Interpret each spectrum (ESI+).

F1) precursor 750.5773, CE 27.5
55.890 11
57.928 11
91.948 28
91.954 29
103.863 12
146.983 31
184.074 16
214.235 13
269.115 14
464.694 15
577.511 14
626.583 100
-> Candidate ion formulas, none certain: C42H82NNaO6P+, score 0.11. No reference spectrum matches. It comes off at 15.2 min.

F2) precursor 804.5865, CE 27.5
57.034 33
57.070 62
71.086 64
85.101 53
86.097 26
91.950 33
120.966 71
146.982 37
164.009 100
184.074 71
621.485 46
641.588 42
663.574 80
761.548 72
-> Best ion formula, uncertain: C45H84NNaO7P+. Likely class: Glycerophospholipids. Estimated probability 0.66. It comes off at 15.2 min.
Peak assignments: 57.034 = C3H5O+; 57.070 = C4H9+; 71.086 = C5H11+; 85.101 = C6H13+; 86.097 = C5H12N+; 146.982 = C2H5NaO4P+; 164.009 = C2H8NNaO4P+; 761.548 = C43H79NaO7P+ loss of C2H5N

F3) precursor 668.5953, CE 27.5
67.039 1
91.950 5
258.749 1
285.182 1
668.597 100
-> Reads as inorganic or metal-containing ion. Estimated probability 0.65. It comes off at 15.2 min.

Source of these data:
Sample origin: Mus musculus
Acquired on: Thermo Q Exactive Orbitrap
Medium: high-fat diet
Treatment: dimethyl fumarate
Material: blood plasma
Sample: sample source: Plasma; chromatography: Reversed phase; Thermo Acclaim C30 (150 x 2.1mm,3um); diet: HFD
Dataset: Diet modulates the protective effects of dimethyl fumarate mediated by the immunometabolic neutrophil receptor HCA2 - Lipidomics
